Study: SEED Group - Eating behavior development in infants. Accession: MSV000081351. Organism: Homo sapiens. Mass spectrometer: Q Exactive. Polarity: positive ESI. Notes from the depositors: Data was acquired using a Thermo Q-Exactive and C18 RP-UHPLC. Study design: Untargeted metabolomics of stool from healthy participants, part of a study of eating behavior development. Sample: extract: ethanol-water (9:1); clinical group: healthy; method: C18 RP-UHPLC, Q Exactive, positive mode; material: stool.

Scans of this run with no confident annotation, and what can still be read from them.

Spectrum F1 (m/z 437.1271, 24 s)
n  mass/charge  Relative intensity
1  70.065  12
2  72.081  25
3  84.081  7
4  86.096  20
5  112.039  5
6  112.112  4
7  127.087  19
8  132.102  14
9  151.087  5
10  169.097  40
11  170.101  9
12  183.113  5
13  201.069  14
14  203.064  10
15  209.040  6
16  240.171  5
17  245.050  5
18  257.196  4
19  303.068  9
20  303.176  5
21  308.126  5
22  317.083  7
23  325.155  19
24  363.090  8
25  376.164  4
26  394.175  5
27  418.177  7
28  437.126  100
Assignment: By mass alone: 151.087 C8H11N2O+, 132.102 C6H14NO2+, 112.112 C7H14N+, 112.039 C5H6NO2+, 86.096 C5H12N+, 84.081 C5H10N+, 72.081 C4H10N+, 70.065 C4H8N+. Tentative formulas, best first: C22H21N4O4S+ 0.19.

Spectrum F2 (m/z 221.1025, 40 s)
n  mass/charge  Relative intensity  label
1  56.965  5
2  70.065  2
3  72.081  2
4  84.081  3
5  84.960  16
6  85.065  2
7  86.096  4
8  89.060  5
9  90.977  5
10  102.970  4
11  120.981  2
12  130.065  7  C9H8N+
13  132.044  3
14  136.062  4
15  137.046  100  C5H5N4O+
16  138.049  2
17  139.051  10
18  147.033  3
19  148.075  3
20  158.060  5
21  175.028  4
22  175.086  6
23  176.071  7
24  176.107  8
25  193.039  4
26  203.022  3
27  221.105  13  C10H13N4O2+ precursor
Assignment: Ion C10H13N4O2+, likely [M+H]+ of C10H12N4O2; structure open. Class: Imidazopyrimidines.

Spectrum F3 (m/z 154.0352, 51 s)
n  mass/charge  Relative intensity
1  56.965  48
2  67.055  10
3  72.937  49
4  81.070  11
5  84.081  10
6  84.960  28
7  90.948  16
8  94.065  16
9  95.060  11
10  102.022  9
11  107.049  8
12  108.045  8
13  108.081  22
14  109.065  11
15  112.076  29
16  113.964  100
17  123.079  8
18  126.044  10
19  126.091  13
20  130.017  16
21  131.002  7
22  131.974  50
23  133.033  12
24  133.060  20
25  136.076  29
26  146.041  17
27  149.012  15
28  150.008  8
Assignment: Not annotated.

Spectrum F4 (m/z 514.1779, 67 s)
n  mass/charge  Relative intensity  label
1  70.065  100  C4H8N+
2  72.081  10  C4H10N+
3  84.081  2
4  86.096  7  C5H12N+
5  98.060  10  C5H8NO+
6  116.071  13  C5H10NO2+
7  126.055  17  C6H8NO2+
8  167.119  3
9  195.113  10  C10H15N2O2+
10  213.123  78  C10H17N2O3+
11  214.126  3
12  217.119  3
13  231.170  4
14  274.067  11
15  302.062  8
16  310.176  66  C15H24N3O4+
17  311.179  4
Assignment: Ion C21H32N5O6S2+, likely [M+H]+ of C21H31N5O6S2; structure open.
Possible structures for C21H31N5O6S2 [M+H]+ (probability): NC1CSSCC(C(=O)N2CCCC2C(=O)N2CCCC2C(=O)N2CCCC2C(=O)O)NC1=O (in silico) (0.15); something else (0.85)

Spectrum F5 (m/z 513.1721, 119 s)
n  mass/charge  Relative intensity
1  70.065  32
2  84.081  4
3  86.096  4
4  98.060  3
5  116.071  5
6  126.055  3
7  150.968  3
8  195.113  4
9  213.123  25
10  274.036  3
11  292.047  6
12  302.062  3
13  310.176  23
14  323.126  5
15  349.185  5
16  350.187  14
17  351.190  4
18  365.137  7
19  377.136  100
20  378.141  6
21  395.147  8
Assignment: By mass alone: 70.065 C4H8N+. Tentative formulas, best first: C23H33N2O7S2+ 0.14.

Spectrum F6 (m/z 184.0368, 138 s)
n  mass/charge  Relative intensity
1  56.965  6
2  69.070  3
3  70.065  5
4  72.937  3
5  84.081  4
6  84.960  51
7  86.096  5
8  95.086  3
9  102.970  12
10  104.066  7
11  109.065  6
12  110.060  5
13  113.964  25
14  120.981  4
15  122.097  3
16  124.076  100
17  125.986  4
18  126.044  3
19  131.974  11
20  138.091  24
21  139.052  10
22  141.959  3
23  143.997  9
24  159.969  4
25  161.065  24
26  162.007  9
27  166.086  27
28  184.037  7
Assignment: Ion formula probably C9H7NNaO2+. This ion alone may not settle the call. Some main peaks are unassigned, so the spectrum may be mixed.

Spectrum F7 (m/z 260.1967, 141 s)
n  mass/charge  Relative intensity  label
1  56.050  2
2  56.965  3
3  69.070  2
4  70.065  12  C4H8N+
5  72.081  6  C4H10N+
6  84.044  3
7  84.081  100  C5H10N+
8  84.960  3
9  85.084  2
10  86.097  17  C5H12N+
11  101.107  4  C5H13N2+
12  116.071  8  C5H10NO2+
13  120.081  5  C8H10N+
14  129.102  27  C6H13N2O+
15  130.086  9  C6H12NO2+
16  147.113  16  C6H15N2O2+
17  236.950  7
18  243.170  11  C12H23N2O3+
19  260.197  25  C12H26N3O3+ precursor
Assignment: [M+H]+ of C12H25N3O3; a weak lead is H-Lys-Leu-OH, CC(C)CC(NC(=O)C(N)CCCCN)C(=O)O or something close to it. Class: Carboxylic acids and derivatives.
Possible structures for C12H25N3O3 [M+H]+ (probability): H-Lys-Leu-OH, CC(C)CC(NC(=O)C(N)CCCCN)C(=O)O (0.55); Lysyl-Isoleucine, CCC(C)C(NC(=O)C(N)CCCCN)C(=O)O (0.04); something else (0.41)

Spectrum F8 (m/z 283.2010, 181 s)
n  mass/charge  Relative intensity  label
1  57.070  6  C4H9+
2  69.070  10  C5H9+
3  70.065  25  C4H8N+
4  72.081  7  C4H10N+
5  81.070  6  C6H9+
6  82.065  59  C5H8N+
7  84.081  83  C5H10N+
8  86.097  32  C5H12N+
9  89.060  100
10  95.086  8  C7H11+
11  98.060  7  C5H8NO+
12  110.071  20
13  116.071  6  C5H10NO2+
14  120.081  13  C8H10N+
15  121.101  6  C9H13+
16  130.086  21  C6H12NO2+
17  133.086  41
18  136.076  21  C8H10NO+
19  154.123  8  C9H16NO+
20  175.119  6
21  177.112  6
22  219.186  19  C14H23N2+
23  236.948  8
24  237.196  39  C14H25N2O+
25  259.964  8
26  264.159  22
27  265.163  9
28  283.202  44  C15H27N2O3+ precursor
Assignment: Ion C15H27N2O3+, likely [M+H]+ of C15H26N2O3; structure open. A better scan would help confirm this.

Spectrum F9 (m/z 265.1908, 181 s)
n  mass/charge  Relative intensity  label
1  55.055  1  C4H7+
2  69.070  1  C5H9+
3  70.065  3  C4H8N+
4  72.081  2  C4H10N+
5  81.070  1  C6H9+
6  83.086  1  C6H11+
7  84.081  3  C5H10N+
8  86.096  7  C5H12N+
9  89.060  1
10  97.101  2  C7H13+
11  120.081  11  C8H10N+
12  122.071  1
13  124.076  1  C7H10NO+
14  125.096  3  C8H13O+
15  126.099  1
16  129.102  1  C6H13N2O+
17  136.076  1  C8H10NO+
18  143.107  1  C8H15O2+
19  143.118  1  C7H15N2O+
20  150.115  2  C9H14N2+•
21  151.123  4  C9H15N2+
22  175.120  1
23  182.049  13
24  194.050  1
25  231.070  2
26  247.099  1
27  248.097  5
28  265.191  100  C15H25N2O2+ precursor
Assignment: Ion formula probably C15H25N2O2+. A better scan would help confirm this.

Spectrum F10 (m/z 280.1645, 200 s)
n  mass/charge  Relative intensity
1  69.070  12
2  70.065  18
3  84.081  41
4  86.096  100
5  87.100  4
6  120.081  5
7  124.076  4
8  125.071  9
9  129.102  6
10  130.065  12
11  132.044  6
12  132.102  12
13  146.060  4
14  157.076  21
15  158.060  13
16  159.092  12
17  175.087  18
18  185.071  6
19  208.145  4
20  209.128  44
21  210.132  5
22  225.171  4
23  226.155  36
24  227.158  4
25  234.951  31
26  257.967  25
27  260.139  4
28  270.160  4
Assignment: By mass alone: 159.092 C10H11N2+, 130.065 C9H8N+, 129.102 C6H13N2O+, 120.081 C8H10N+, 86.096 C5H12N+, 84.081 C5H10N+, 70.065 C4H8N+, 69.070 C5H9+.

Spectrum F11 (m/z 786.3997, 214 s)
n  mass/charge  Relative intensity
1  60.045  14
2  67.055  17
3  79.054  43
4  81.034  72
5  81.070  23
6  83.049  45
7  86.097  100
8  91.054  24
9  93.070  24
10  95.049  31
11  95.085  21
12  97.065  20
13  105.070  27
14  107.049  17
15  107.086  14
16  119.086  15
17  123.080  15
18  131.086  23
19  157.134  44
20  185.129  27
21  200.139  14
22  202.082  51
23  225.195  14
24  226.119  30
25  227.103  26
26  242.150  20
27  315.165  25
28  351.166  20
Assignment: By mass alone: 157.134 C8H17N2O+, 131.086 C10H11+, 123.080 C8H11O+, 119.086 C9H11+, 107.086 C8H11+, 105.070 C8H9+, 97.065 C6H9O+, 95.085 C7H11+, 95.049 C6H7O+, 93.070 C7H9+, 91.054 C7H7+, 86.097 C5H12N+, 83.049 C5H7O+, 81.070 C6H9+, 81.034 C5H5O+, 79.054 C6H7+, 67.055 C5H7+, 60.045 C2H6NO+.

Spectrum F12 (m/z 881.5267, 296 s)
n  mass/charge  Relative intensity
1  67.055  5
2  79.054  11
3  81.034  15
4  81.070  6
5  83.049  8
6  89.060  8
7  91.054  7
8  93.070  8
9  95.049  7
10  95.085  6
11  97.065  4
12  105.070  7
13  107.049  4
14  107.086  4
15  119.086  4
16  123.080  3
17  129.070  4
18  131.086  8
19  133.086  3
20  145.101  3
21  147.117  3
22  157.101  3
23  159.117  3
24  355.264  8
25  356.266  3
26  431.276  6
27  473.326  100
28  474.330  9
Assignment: By mass alone: 131.086 C10H11+, 105.070 C8H9+, 95.085 C7H11+, 95.049 C6H7O+, 93.070 C7H9+, 91.054 C7H7+, 89.060 C4H9O2+, 83.049 C5H7O+, 81.070 C6H9+, 81.034 C5H5O+, 79.054 C6H7+.

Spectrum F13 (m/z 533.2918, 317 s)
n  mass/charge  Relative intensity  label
1  57.070  17  C4H9+
2  69.070  8  C5H9+
3  71.086  18  C5H11+
4  81.070  14  C6H9+
5  83.086  8  C6H11+
6  85.101  23  C6H13+
7  87.044  12  C4H7O2+
8  89.060  71  C4H9O2+
9  95.086  11  C7H11+
10  99.044  7  C5H7O2+
11  103.039  19  C4H7O3+
12  119.086  8  C9H11+
13  131.086  12  C10H11+
14  133.086  25
15  143.034  53  C6H7O4+
16  145.050  43  C6H9O4+
17  145.101  9  C11H13+
18  151.097  9  C6H15O4+
19  159.117  15  C12H15+
20  173.096  7  C12H13O+
21  177.112  8  C8H17O4+
22  195.123  12  C8H19O5+
23  206.995  8
24  217.159  11  C15H21O+
25  225.007  49
26  384.773  11
27  475.287  8  C22H44NaO9+
28  533.293  100  C24H46NaO11+ precursor
Assignment: Ion C24H46NaO11+, likely [M+Na]+ of C24H46O11; structure open. A better scan would help confirm this.
Possible structures for C24H46O11 [M+Na]+ (probability): CCCCCCCC(=O)OCCOCCOCCOCCOCCOCCOCCOCC(=O)O (0.36); CCCCC(CC)C(=O)OCCOCCOCCOCCOCCOCCOCCOCC(=O)O (0.09); something else (0.55)

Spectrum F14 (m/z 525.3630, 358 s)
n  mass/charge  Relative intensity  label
1  81.071  5
2  89.061  12
3  93.070  3
4  95.086  7  C7H11+
5  105.070  3
6  107.086  4
7  109.101  3
8  119.086  3
9  121.101  4
10  133.086  7
11  133.101  3
12  147.117  5  C11H15+
13  163.028  4
14  199.169  100  C12H23O2+
15  200.173  5
16  203.180  3
17  207.054  4
18  227.201  3
19  233.070  5
20  243.162  3
21  251.081  3
22  287.189  3
23  331.215  4
24  345.200  5
25  401.259  5
26  405.220  6
27  445.285  7
28  465.238  7
Assignment: Ion C26H53O10+, likely [M+H]+ of C26H52O10; structure open. A better scan would help confirm this.
Possible structures for C26H52O10 [M+H]+ (probability): CCCCCCCCCC(=O)OCCOCCOCCOCCOCCOCCOCCOCCO (0.35); something else (0.65)

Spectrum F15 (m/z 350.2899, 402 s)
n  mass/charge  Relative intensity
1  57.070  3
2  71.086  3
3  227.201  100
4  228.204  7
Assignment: Ion C18H40NO5+, likely [M+NH4]+ of C18H36O5; structure open. Some main peaks are unassigned, so the spectrum may be mixed.

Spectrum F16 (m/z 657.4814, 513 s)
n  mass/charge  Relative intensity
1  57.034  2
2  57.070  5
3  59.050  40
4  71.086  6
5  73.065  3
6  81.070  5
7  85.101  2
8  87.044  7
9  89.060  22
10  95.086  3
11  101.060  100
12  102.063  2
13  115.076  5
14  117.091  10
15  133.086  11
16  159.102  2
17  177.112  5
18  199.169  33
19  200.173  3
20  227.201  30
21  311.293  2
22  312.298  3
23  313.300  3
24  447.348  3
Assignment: By mass alone: 117.091 C6H13O2+, 101.060 C5H9O2+, 89.060 C4H9O2+, 87.044 C4H7O2+, 81.070 C6H9+, 71.086 C5H11+, 59.050 C3H7O+, 57.070 C4H9+.

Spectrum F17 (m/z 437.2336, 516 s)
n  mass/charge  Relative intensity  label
1  98.984  7
2  141.055  4  C7H9O3+
3  153.055  96  C8H9O3+
4  322.868  4
5  419.352  24
6  437.236  100  C18H38NaO10+ precursor
Assignment: [M+Na]+ of C18H38O10; best candidate, uncertain: Nonaethylene glycol, OCCOCCOCCOCCOCCOCCOCCOCCOCCO. This ion alone may not settle the call.

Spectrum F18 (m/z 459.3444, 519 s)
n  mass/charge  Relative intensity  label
1  67.055  2  C5H7+
2  72.930  2
3  73.029  4  C3H5O2+
4  79.994  2
5  89.060  36
6  95.086  2  C7H11+
7  98.860  2
8  128.915  3
9  133.086  22
10  173.943  2
11  441.333  12  C27H46NaO3+
12  459.345  100  C27H48NaO4+ precursor
Assignment: Ion formula probably C27H48NaO4+. This ion alone may not settle the call.

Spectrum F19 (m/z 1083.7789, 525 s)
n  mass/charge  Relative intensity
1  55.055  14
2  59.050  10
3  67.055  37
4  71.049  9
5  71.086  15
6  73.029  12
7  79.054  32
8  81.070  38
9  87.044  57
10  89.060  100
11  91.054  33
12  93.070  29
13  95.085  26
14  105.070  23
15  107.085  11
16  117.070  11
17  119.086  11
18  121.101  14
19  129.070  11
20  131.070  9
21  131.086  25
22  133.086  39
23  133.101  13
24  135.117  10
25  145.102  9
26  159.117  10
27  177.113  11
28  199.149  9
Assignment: By mass alone: 159.117 C12H15+, 145.102 C11H13+, 135.117 C10H15+, 131.086 C10H11+, 129.070 C10H9+, 121.101 C9H13+, 119.086 C9H11+, 117.070 C9H9+, 107.085 C8H11+, 105.070 C8H9+, 95.085 C7H11+, 93.070 C7H9+, 91.054 C7H7+, 89.060 C4H9O2+, 87.044 C4H7O2+, 81.070 C6H9+, 79.054 C6H7+, 73.029 C3H5O2+, 71.086 C5H11+, 71.049 C4H7O+, 67.055 C5H7+, 59.050 C3H7O+, 55.055 C4H7+.
